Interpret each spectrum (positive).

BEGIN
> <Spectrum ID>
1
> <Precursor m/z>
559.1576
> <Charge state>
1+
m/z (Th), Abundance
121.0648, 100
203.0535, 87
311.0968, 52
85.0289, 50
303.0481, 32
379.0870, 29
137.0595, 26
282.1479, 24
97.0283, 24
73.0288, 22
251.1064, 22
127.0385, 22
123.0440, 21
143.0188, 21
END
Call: Small ions: 123.0440 C7H7O2+, 121.0648 C8H9O+, 97.0283 C5H5O2+, 85.0289 C4H5O2+, 73.0288 C3H5O2+. It comes off at 1.7 min.

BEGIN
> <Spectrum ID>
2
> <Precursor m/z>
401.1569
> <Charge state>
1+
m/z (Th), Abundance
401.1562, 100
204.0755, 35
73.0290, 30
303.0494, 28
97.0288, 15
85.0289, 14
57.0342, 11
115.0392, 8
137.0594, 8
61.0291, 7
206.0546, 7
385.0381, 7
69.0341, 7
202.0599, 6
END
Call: Small ions: 115.0392 C5H7O3+, 97.0288 C5H5O2+, 85.0289 C4H5O2+, 73.0290 C3H5O2+. It comes off at 1.7 min.

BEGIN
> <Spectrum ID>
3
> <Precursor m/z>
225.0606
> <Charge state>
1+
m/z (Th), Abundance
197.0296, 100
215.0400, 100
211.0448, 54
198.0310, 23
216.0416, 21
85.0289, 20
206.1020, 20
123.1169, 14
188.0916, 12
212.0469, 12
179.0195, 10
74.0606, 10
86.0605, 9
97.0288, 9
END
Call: Neutral losses: C2H4 to 197.0296, C2H6O to 179.0195. Small ions: 86.0605 C4H8NO+, 85.0289 C4H5O2+, 74.0606 C3H8NO+. It comes off at 1.6 min.

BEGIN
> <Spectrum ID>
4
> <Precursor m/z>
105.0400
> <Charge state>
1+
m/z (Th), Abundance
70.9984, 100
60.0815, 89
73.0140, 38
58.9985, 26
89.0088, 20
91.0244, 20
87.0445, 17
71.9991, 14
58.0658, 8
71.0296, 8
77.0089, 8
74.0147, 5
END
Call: Neutral losses: CH4O to 73.0140, C2H6O to 58.9985. It comes off at 1.6 min.

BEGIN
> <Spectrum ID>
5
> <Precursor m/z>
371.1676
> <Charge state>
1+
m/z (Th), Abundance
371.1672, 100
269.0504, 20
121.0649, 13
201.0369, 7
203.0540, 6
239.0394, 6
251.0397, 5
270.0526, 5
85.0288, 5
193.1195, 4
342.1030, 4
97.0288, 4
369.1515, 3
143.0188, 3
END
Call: Best ion formula, uncertain: C16H28NaO8+. It comes off at 1.6 min.

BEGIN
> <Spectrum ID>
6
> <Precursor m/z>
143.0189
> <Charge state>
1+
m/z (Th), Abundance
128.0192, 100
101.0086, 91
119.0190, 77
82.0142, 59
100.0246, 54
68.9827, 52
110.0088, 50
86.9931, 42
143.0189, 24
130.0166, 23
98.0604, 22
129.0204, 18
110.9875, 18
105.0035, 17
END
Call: Neutral losses: C2H2O to 101.0086. It comes off at 1.6 min.

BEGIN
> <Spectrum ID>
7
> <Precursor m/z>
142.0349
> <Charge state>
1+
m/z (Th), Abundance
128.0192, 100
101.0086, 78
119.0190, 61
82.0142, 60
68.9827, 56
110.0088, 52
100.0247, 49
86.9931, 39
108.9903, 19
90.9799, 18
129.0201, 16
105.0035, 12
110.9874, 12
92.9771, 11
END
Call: Neutral losses: CH4O to 110.0088, C2H2O to 100.0247, C2H4O2 to 82.0142. It comes off at 1.6 min.

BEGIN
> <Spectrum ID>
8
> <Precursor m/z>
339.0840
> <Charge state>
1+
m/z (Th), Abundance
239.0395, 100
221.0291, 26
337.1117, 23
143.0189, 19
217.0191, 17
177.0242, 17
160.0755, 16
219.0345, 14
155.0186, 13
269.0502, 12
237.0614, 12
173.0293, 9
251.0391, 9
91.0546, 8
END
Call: Small ions: 160.0755 C10H10NO+, 91.0546 C7H7+. It comes off at 1.6 min.

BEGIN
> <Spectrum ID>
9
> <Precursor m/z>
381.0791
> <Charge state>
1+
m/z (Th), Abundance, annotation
203.0526, 100, C6H12NaO6+ loss of C9H6O4
203.0329, 48, 
121.0648, 39, C8H9O+
143.0187, 36, C2H7O7+
237.0604, 31, C8H13O8+ loss of C7H5NaO2
282.1487, 26, 
281.0500, 26, C9H13O10+ loss of C6H5Na
80.9483, 24, 
155.0188, 20, C3H7O7+
161.0296, 18, 
229.0042, 18, 
263.0606, 17, 
289.0247, 17, 
251.1065, 17, 
END
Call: Best ion formula, uncertain: C15H18NaO10+. (p = 0.83). It comes off at 1.7 min.

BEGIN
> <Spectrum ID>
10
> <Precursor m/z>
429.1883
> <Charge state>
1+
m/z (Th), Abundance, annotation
219.1740, 100, C15H23O+
212.1180, 57, C13H17NaO+•
427.1946, 25, 
411.1977, 11, 
216.1227, 10, 
END
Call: Best ion formula, uncertain: C22H30NaO7+. (p = 0.56). It comes off at 1.6 min.

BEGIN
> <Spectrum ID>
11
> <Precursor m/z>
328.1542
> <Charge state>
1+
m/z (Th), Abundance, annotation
328.1536, 100, C19H22NO4+ (precursor)
73.0289, 26, C3H5O2+
313.1300, 19, 
303.0494, 11, 
57.0342, 10, C3H5O+
98.9845, 9, 
312.1226, 6, C18H18NO4+ loss of CH4
178.0859, 5, C10H12NO2+ loss of C9H10O2
192.1015, 5, C11H14NO2+ loss of C8H8O2
165.0907, 5, C10H13O2+ loss of C9H9NO2
314.1331, 4, 
61.0291, 4, C2H5O2+
97.0287, 4, C5H5O2+
304.0526, 3, 
END
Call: Ion C19H22NO4+, likely [M+H]+ of C19H21NO4; structure open. (p = 0.83). It comes off at 1.7 min.

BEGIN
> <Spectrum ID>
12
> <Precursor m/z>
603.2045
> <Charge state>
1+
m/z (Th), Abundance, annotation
282.1484, 100, 
603.2050, 63, C28H36NaO13+ (precursor)
251.1062, 51, C17H15O2+
283.1519, 46, 
185.0418, 31, C6H10NaO5+
219.0802, 25, C16H11O+
441.1511, 24, C22H26NaO8+ loss of C6H10O5
252.1098, 22, 
440.1437, 18, C22H25NaO8+•
317.0842, 17, C11H18NaO9+
403.1548, 12, C25H23O5+
121.0648, 11, C8H9O+
284.1550, 10, 
286.1429, 10, 
END
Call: Best ion formula, uncertain: C28H36NaO13+. (p = 0.67). It comes off at 1.6 min.

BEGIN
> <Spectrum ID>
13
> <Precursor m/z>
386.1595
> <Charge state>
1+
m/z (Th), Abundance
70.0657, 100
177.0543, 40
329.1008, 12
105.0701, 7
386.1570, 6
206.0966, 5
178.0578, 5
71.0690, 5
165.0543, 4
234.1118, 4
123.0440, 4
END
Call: Tentative formulas, best first: C21H24NO6+, score 0.82. If right, neutral C21H23NO6, [M+H]+. Assuming C21H24NO6+: fragments: 234.1118 C13H16NO3+, 206.0966 C15H12N+, 177.0543 C10H9O3+, 165.0543 C9H9O3+, 123.0440 C7H7O2+, 105.0701 C8H9+, 70.0657 C4H8N+. It comes off at 1.6 min.

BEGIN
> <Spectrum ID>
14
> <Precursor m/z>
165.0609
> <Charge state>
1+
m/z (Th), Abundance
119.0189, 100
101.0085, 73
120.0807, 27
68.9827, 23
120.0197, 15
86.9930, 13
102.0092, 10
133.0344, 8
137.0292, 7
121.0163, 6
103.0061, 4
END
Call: Neutral losses: C2H6O to 119.0189. Small ions: 120.0807 C8H10N+. It comes off at 1.6 min.

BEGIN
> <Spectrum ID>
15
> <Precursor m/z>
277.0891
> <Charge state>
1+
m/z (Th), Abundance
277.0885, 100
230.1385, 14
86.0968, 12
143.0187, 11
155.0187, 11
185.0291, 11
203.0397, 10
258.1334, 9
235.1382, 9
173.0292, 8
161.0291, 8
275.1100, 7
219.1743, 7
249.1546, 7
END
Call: Small ions: 86.0968 C5H12N+. It comes off at 1.7 min.

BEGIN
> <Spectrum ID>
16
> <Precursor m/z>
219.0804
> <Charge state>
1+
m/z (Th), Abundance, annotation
191.0854, 100, C15H11+ loss of CO
219.0802, 78, C16H11O+ (precursor)
192.0890, 19, 
187.0447, 16, 
173.0657, 10, 
205.0556, 10, 
143.0188, 8, 
161.0293, 8, 
173.0286, 5, 
190.0774, 5, 
203.0540, 4, 
131.0191, 4, 
101.0085, 4, 
187.0804, 4, 
END
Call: Best ion formula, uncertain: C16H11O+. Possibly formed in the source. (p = 0.84). It comes off at 1.6 min.

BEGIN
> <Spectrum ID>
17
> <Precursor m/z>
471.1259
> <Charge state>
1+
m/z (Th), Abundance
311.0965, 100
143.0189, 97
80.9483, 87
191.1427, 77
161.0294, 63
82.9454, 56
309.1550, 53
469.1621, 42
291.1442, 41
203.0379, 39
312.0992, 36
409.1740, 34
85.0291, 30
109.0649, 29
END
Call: Best ion formula, uncertain: C22H24NaO10+. It comes off at 1.7 min.

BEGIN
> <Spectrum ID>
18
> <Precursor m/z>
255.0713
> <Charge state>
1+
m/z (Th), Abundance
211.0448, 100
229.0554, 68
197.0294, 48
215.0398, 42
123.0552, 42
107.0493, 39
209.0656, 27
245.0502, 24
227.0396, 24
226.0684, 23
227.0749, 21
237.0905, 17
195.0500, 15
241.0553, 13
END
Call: Neutral losses: C2H4 to 227.0396, CH2O2 to 209.0656, C2H4O2 to 195.0500. Small ions: 123.0552 C6H7N2O+. It comes off at 1.7 min.

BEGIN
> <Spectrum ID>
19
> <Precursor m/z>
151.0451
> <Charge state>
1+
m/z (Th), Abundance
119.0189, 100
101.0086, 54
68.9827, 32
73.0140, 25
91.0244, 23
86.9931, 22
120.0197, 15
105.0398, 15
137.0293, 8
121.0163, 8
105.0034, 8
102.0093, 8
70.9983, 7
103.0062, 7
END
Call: Neutral losses: CH4O to 119.0189, CH2O2 to 105.0398, C2H4O2 to 91.0244. It comes off at 1.6 min.

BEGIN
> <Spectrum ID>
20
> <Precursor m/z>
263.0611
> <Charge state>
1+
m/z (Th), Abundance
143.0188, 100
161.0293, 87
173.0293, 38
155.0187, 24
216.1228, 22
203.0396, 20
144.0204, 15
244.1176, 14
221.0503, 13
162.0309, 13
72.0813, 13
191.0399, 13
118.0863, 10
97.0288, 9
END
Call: Neutral losses: C2H2O to 221.0503, C2H4O2 to 203.0396. It comes off at 1.6 min.

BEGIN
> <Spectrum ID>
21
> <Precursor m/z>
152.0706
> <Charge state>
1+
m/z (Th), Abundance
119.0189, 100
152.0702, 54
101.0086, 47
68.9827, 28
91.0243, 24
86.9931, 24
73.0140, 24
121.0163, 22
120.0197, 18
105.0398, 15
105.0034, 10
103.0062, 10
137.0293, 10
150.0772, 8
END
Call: Best ion formula, uncertain: C8H10NO2+. Some main peaks are unassigned, so the spectrum may be mixed. It comes off at 1.6 min.

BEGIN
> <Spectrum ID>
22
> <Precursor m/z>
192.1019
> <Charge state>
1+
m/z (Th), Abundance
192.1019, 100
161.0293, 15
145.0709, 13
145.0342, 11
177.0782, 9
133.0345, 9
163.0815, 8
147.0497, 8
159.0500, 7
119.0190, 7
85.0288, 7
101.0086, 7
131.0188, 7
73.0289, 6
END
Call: Best ion formula, uncertain: C11H14NO2+. It comes off at 1.7 min.

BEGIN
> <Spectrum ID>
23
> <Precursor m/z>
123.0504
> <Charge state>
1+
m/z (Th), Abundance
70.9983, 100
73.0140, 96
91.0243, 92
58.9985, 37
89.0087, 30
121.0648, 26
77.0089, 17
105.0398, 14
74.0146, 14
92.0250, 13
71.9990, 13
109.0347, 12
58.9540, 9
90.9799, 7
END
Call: Likely magnesium adduct ion: MgC2H11O4+. (p = 0.64). It comes off at 1.7 min.

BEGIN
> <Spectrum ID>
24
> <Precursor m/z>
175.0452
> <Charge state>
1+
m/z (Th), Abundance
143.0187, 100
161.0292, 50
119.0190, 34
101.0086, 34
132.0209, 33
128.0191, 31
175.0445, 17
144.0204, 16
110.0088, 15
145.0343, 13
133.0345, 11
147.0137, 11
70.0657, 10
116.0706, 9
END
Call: Neutral losses: C2H4 to 147.0137, CH2O to 145.0343, CH4O to 143.0187, C2H2O to 133.0345. It comes off at 1.6 min.

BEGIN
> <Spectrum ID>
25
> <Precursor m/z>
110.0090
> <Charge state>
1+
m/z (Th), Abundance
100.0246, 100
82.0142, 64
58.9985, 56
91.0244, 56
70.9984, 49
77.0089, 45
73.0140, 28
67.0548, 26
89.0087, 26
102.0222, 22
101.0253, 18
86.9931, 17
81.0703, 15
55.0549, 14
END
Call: Neutral losses: CO to 82.0142. It comes off at 1.7 min.

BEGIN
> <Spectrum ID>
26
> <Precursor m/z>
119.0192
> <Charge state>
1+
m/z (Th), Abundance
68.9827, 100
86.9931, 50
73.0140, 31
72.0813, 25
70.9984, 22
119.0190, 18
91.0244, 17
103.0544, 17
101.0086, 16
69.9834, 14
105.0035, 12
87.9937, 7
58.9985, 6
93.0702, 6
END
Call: Likely magnesium adduct ion: MgC2H7O4+. (p = 0.95). It comes off at 1.6 min.

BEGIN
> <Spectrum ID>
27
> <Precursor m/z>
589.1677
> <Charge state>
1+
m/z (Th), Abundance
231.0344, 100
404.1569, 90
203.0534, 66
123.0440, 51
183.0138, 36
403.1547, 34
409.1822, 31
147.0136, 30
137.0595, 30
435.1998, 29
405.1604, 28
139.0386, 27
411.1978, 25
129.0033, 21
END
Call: Small ions: 139.0386 C7H7O3+, 123.0440 C7H7O2+. It comes off at 1.7 min.

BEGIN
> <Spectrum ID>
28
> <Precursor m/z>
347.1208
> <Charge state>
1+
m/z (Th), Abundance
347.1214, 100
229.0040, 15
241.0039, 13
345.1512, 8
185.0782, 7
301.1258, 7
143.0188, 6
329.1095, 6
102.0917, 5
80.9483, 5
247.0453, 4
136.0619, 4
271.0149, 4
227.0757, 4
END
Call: Small ions: 136.0619 C5H6N5+, 102.0917 C5H12NO+. It comes off at 1.7 min.

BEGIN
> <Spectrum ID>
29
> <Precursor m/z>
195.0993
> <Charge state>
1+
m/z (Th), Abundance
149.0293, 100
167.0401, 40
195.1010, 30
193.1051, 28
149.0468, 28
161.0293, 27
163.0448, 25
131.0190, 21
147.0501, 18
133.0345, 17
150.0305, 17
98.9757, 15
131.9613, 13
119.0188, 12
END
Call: Best ion formula, uncertain: C9H16NaO3+. Possibly formed in the source. Some main peaks are unassigned, so the spectrum may be mixed. It comes off at 1.7 min.

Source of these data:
Source: Nelumbo nucifera
Mass spectrometer: Q Exactive
Study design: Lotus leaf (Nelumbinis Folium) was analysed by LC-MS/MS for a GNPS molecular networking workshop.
Material: leaf
Method: Q Exactive
Study: Workshop molecular network
MassIVE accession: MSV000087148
